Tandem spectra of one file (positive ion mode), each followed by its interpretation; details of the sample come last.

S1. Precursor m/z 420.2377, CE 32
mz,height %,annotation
55.018,2,C3H3O+
55.054,3,C4H7+
67.054,3,C5H7+
69.070,2,C5H9+
70.065,1,C4H8N+
71.085,1,C5H11+
81.070,1,C6H9+
83.085,6,C6H11+
85.065,1,C5H9O+
91.054,2,C7H7+
93.070,9,C7H9+
105.051,1,
105.067,1,
111.081,7,C7H11O+
114.103,2,
129.091,3,C7H13O2+
148.075,1,
160.076,3,C10H10NO+
165.077,2,
172.076,2,C11H10NO+
238.123,6,
256.133,7,C16H18NO2+
274.144,9,C16H20NO3+
291.089,1,
292.155,10,C16H22NO4+
367.188,1,
371.151,4,
384.212,1,
388.133,4,
389.163,8,
393.260,1,
402.235,2,
403.186,2,
406.144,1,
407.166,1,
420.238,100,C23H34NO6+ precursor
Call: Ion formula probably C23H34NO6+. Retention 10.5 min.
Candidates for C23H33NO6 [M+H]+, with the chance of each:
  14% Aranorosin, CCCCCCC(C)C=C(C)C=CC(=O)NC1CC2(OC1O)C1OC1C(=O)C1OC12
  86% not listed

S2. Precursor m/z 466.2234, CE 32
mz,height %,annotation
71.086,46,C5H11+
81.070,28,C6H9+
84.044,13,C4H6NO+
86.097,17,C5H12N+
91.054,16,C7H7+
93.070,18,C7H9+
99.081,46,C6H11O+
105.070,12,C8H9+
110.071,20,
117.069,15,C9H9+
119.086,16,C9H11+
145.102,26,C11H13+
159.117,47,C12H15+
169.101,31,C13H13+
180.105,14,C7H18NO2S+
185.134,15,
187.112,53,C13H15O+
205.124,29,
221.142,14,
222.149,36,C13H20NO2+
236.164,38,C14H22NO2+
283.200,14,
290.209,15,C16H29NNaO2+
301.216,37,C20H29O2+
306.173,13,C14H28NO4S+
318.242,17,C18H33NNaO2+
335.167,17,C19H27O3S+
336.255,99,C20H34NO3+
350.231,29,C18H33NNaO4+
358.232,35,
362.269,23,C22H36NO3+
374.269,18,
402.292,26,
420.278,100,
448.186,17,
448.293,38,
Call: Ion formula C22H37NNaO6S+; adduct and structure open. Another ion of the same compound would help confirm this. The spectrum may be mixed. Retention 10.5 min.

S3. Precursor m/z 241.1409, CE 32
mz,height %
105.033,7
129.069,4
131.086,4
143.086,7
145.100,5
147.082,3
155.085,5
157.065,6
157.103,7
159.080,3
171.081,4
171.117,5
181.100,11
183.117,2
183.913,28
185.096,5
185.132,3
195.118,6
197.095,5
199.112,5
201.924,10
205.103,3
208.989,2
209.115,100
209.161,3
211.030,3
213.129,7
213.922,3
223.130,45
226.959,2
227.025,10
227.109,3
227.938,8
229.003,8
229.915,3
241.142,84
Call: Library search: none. Ranked ion formulas (unconfirmed): C11H22NaO4+ (33% of fragment height). Precursor loses H2O to 223.130, CH4O to 209.115. Retention 10.5 min.

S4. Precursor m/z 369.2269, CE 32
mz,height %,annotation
79.054,18,C6H7+
81.070,47,C6H9+
91.054,30,C7H7+
93.070,41,C7H9+
95.085,42,C7H11+
105.069,29,C8H9+
107.086,29,C8H11+
117.070,18,C9H9+
119.086,55,C9H11+
121.101,26,C9H13+
131.086,25,C10H11+
133.101,33,C10H13+
135.117,18,C10H15+
143.086,20,C11H11+
145.101,51,C11H13+
147.117,30,C11H15+
157.102,22,C12H13+
159.118,31,C12H15+
161.133,23,C12H17+
171.117,26,C13H15+
173.096,22,C12H13O+
199.111,23,
217.122,23,
261.187,52,
263.200,19,
269.191,19,C19H25O+
271.169,33,C18H23O2+ (C2H10O4 lost)
279.182,18,
287.201,34,C19H27O2+ (CH6O4 lost)
289.178,36,
297.184,66,
307.189,19,
315.196,100,C20H27O3+ (3 H2O lost)
333.206,75,C20H29O4+ (2 H2O lost)
351.217,37,C20H31O5+ (H2O lost)
369.224,48,C20H33O6+ precursor
Call: Likely formula C20H32O6 ([M+H]+, ion C20H33O6+). Retention 10.5 min.

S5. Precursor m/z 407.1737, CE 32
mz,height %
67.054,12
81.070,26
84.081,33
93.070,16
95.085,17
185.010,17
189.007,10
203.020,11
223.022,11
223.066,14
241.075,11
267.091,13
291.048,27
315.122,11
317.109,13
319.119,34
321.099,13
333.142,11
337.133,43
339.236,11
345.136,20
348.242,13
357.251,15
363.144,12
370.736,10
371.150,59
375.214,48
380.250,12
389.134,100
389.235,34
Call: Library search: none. Formula: undetermined. Fragments with one fitting formula: 93.070 C7H9+, 84.081 C5H10N+, 81.070 C6H9+, 67.054 C5H7+. The spectrum may be mixed. Retention 10.5 min.

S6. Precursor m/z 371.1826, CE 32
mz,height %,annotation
283.129,1,
353.174,5,C20H26NaO4+ (H2O lost)
371.183,100,C20H28NaO5+ precursor
Call: Ion formula probably C20H28NaO5+. Retention 10.5 min.
Candidates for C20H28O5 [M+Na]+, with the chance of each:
  10% Isocohumulone, CC(C)=CCC(=O)C1(O)C(O)=C(C(=O)C(C)C)C(=O)C1CC=C(C)C
  4% Elisapterosin A, CC1CC2C3C(C)(C)OC4(O)C(=O)C5(O)C(C)CCC1C25C(=O)C34C
  86% not listed

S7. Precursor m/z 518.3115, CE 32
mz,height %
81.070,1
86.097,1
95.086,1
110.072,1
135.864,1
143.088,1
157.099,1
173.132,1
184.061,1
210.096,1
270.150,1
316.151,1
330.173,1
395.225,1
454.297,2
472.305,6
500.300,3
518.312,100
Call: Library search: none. Ranked ion formulas (unconfirmed): C24H49NNaO7S+ (75% of fragment height). Precursor loses H2O to 500.300, CH2O2 to 472.305, CH2O2 + H2O to 454.297. Fragments with one fitting formula: 95.086 C7H11+, 86.097 C5H12N+, 81.070 C6H9+. Retention 10.5 min.

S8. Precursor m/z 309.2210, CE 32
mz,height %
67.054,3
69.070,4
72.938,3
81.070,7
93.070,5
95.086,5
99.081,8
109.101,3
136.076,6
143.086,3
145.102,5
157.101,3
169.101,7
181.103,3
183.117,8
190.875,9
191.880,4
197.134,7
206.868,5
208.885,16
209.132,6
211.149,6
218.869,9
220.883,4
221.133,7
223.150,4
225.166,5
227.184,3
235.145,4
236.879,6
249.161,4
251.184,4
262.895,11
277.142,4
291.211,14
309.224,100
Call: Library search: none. Formula: undetermined. Precursor loses H2O to 291.211. Fragments with one fitting formula: 169.101 C13H13+, 157.101 C12H13+, 145.102 C11H13+, 143.086 C11H11+, 109.101 C8H13+, 99.081 C6H11O+, 95.086 C7H11+, 93.070 C7H9+, 81.070 C6H9+, 69.070 C5H9+, 67.054 C5H7+. Retention 10.5 min.

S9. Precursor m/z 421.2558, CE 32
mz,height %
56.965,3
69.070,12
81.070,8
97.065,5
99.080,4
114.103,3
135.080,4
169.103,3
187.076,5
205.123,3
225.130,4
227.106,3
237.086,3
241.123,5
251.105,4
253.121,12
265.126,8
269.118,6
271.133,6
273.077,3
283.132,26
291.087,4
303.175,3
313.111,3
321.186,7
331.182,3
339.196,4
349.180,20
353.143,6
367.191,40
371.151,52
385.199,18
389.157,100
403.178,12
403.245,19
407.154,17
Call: Ion formula probably C22H38NaO6+. A better scan would help confirm this. Some main peaks are unassigned, so the spectrum may be mixed. The spectrum may be mixed. Retention 10.5 min.

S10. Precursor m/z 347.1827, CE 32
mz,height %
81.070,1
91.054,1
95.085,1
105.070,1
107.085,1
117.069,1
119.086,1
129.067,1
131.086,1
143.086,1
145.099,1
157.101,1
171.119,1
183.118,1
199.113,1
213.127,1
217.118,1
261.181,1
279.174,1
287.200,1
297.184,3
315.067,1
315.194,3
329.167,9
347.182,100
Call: Likely formula C18H28O5 ([M+Na]+, ion C18H28NaO5+). Retention 10.5 min.

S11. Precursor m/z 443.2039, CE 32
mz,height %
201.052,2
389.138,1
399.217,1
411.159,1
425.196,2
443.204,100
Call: Ion formula probably C23H32NaO7+. Retention 10.5 min.

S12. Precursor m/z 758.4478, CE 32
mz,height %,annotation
67.054,5,C5H7+
69.069,5,C5H9+
79.054,4,
81.070,12,C6H9+
84.081,4,C5H10N+
85.064,4,
95.085,7,C7H11+
105.071,4,C8H9+
108.044,4,
111.079,4,
136.040,4,C7H6NO2+
139.160,3,
144.137,3,
154.050,4,C7H8NO3+
156.065,4,
157.101,4,
181.100,4,
212.926,3,
288.121,4,
331.084,4,
366.165,4,
387.123,19,C24H19O5+
388.131,24,C24H20O5+•
389.134,12,C31H17+
390.141,7,
405.228,4,C23H33O6+
406.152,5,
407.135,5,C20H23O9+
407.241,12,
408.242,8,
611.376,4,
686.413,5,
704.416,16,C42H58NO8+ (3 H2O lost)
722.427,36,C42H60NO9+ (2 H2O lost)
740.438,100,C42H62NO10+ (H2O lost)
758.440,12,C42H64NO11+ precursor
Call: Ion formula probably C42H64NO11+. Retention 10.5 min.

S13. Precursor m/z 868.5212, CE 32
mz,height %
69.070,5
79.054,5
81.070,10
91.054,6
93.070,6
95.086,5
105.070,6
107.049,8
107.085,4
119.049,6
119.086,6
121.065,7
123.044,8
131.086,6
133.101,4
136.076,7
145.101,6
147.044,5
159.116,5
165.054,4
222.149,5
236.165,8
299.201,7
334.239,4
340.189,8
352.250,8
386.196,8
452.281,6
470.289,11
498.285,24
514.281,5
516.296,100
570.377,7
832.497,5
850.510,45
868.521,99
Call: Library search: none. Formula: undetermined. Precursor loses H2O to 850.510. Fragments with one fitting formula: 145.101 C11H13+, 136.076 C8H10NO+, 131.086 C10H11+, 123.044 C7H7O2+, 121.065 C8H9O+, 119.086 C9H11+, 107.049 C7H7O+, 105.070 C8H9+, 93.070 C7H9+, 91.054 C7H7+, 81.070 C6H9+, 79.054 C6H7+, 69.070 C5H9+. Retention 10.6 min.

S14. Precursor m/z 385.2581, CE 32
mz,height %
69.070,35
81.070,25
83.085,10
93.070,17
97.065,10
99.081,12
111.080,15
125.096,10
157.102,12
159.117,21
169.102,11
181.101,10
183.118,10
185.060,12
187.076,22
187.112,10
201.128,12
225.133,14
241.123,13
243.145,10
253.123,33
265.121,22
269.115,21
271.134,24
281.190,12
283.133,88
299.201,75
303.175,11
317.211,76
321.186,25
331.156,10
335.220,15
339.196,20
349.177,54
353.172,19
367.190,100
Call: Ion formula probably C21H37O6+. The call may need more than this one scan. Retention 10.6 min.

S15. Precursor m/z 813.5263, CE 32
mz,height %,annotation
67.054,3,
79.055,3,
81.070,4,
82.066,2,
84.081,46,C5H10N+
85.065,5,C5H9O+
86.097,6,C5H12N+
128.071,4,C6H10NO2+
130.086,34,C6H12NO2+
130.108,2,
143.087,2,
397.193,2,
429.227,4,
461.278,4,
462.271,3,
463.286,2,
648.417,2,
666.435,8,
732.494,2,
750.497,14,C45H68NO8+ (CH5NO2 lost)
777.497,3,
795.516,100,C46H71N2O9+ (H2O lost)
813.527,84,C46H73N2O10+ precursor
Call: Ion formula probably C46H73N2O10+. Retention 10.6 min.

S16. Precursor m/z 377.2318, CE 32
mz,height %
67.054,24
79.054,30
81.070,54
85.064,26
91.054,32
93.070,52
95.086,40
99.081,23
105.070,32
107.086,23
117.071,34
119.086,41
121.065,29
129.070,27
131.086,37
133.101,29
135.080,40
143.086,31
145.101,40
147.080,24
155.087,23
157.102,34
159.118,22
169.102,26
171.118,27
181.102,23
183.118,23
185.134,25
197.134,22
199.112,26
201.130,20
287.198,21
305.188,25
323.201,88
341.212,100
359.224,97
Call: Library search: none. Formula: undetermined. Precursor loses 2 H2O to 341.212, 3 H2O to 323.201. Fragments with one fitting formula: 169.102 C13H13+, 145.101 C11H13+, 143.086 C11H11+, 133.101 C10H13+, 131.086 C10H11+, 129.070 C10H9+, 121.065 C8H9O+, 119.086 C9H11+, 117.071 C9H9+, 107.086 C8H11+, 105.070 C8H9+, 99.081 C6H11O+, 95.086 C7H11+, 93.070 C7H9+, 91.054 C7H7+, 81.070 C6H9+, 79.054 C6H7+, 67.054 C5H7+. Retention 10.6 min.

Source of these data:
Source: Homo sapiens
Acquired on: Thermo Q Exactive HF-X Orbitrap
Preparation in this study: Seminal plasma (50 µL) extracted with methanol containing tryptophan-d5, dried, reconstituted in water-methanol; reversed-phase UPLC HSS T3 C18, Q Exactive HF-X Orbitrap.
This injection: material: seminal plasma; birth outcome: Not-live birth; clinical group: low semen quality; chromatography: Reversed phase; Acquity UPLC HSS T3 C18 (100 x 2.1mm, 1.8um); seminal quality: LSQ
Project: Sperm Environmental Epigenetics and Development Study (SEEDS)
